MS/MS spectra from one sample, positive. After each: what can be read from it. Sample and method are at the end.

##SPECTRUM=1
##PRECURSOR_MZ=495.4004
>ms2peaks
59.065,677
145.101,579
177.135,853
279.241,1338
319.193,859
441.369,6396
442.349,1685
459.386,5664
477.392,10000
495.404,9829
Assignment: Neutral losses: H2O to 477.392. Small ions: 145.101 C11H13+. RT 2.0 min.

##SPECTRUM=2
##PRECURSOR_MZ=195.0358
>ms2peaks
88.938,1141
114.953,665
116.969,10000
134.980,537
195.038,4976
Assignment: Likely inorganic or metal-containing ion. RT 2.0 min.

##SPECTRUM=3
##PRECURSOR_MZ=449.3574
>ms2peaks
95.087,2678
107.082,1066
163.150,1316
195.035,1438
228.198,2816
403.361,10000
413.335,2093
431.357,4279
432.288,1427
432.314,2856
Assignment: Tentative composition C28H49O4+. This scan alone may not settle the call. RT 2.0 min.

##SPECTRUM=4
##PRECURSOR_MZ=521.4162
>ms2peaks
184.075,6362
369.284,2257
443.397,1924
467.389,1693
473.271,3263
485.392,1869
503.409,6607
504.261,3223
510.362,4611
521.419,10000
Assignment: Neutral losses: H2O to 503.409, 3 H2O to 467.389. RT 2.1 min.

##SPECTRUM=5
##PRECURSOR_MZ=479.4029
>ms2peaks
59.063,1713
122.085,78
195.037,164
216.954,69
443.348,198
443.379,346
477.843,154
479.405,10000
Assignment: Ion formula C25H55N2O6+; adduct and structure open. This ion alone may not settle the call. RT 2.2 min.

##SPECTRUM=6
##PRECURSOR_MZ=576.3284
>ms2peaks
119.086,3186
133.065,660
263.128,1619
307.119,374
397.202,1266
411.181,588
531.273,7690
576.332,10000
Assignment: Tentative formulas, best first: C28H51NO9P+ (97% of fragment height); C35H46NO6+ (95% of fragment height). Neutral losses: C2H7N to 531.273. Small ions: 119.086 C9H11+. RT 2.2 min.

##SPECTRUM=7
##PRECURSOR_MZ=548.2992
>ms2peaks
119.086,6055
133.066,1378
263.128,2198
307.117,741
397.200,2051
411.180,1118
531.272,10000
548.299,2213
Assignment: Likely formula C33H38O6 ([M+NH4]+, ion C33H42NO6+). RT 2.3 min.
Peak assignments: 119.086 C9H11+ | 133.066 C9H9O+ | 263.128 C15H19O4+ | 307.117 C16H19O6+ | 397.200 C24H29O5+ | 411.180 C24H27O6+ | 531.272 C33H39O6+ (NH3 lost) | 548.299 precursor

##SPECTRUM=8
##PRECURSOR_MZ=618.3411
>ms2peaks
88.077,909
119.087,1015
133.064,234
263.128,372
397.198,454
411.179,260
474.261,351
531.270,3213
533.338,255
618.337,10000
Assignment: Small ions: 119.087 C9H11+, 88.077 C4H10NO+. RT 2.3 min.

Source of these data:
Organism or sample type: Homo sapiens
This injection: method: positive mode QTOF; material: fasted plasma; clinical group: healthy control
Dataset: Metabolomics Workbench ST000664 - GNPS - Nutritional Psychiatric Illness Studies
Keywords: Metabolomics Workbench, ST000664, MS analysis
